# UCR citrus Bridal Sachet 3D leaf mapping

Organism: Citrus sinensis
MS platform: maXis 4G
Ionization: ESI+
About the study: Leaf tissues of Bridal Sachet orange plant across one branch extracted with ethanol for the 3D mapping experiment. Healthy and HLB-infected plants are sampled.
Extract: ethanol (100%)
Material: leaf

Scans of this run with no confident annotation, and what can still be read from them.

add_spectrum(Id="S1", SelectedIonMz=625.1780, RtSec=114, masses=np.array([607.1643,625.1726,319.0798,608.1680,355.0860,487.1311,367.0826,409.0964,385.0928,325.0697]), heights=np.array([100.00,98.88,53.71,27.17,26.54,25.24,24.27,20.39,18.29,17.48]), ion=["C28H31O15+ (loss of H2O)","C28H33O16+ (precursor)","C16H15O7+","","C12H19O12+","C17H27O16+ (loss of C11H6)","","C15H21O13+","","C18H13O6+"])
Call: Best ion formula, uncertain: C28H33O16+.

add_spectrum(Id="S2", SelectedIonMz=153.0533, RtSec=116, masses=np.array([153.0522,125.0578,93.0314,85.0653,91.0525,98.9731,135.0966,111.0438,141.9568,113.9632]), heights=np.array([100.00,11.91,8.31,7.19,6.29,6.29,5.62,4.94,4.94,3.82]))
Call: Precursor loses CO to 125.0578, C2H4O2 to 93.0314. No confident formula. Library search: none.

add_spectrum(Id="S3", SelectedIonMz=625.1757, RtSec=118, masses=np.array([625.1787,607.1645,487.1201,589.1548,367.0822,355.0799,505.1323,385.0908,379.0838,409.0947]), heights=np.array([100.00,83.01,54.10,31.08,29.27,28.56,27.17,18.81,18.41,18.41]), ion=["C28H33O16+ (precursor)","C28H31O15+ (loss of H2O)","C24H23O11+ (loss of C4H10O5)","C28H29O14+ (loss of 2 H2O)","","C19H15O7+","C24H25O12+ (loss of C4H8O4)","C20H17O8+","C14H19O12+","C15H21O13+"])
Call: The ion is C28H33O16+. A better scan would help confirm this.
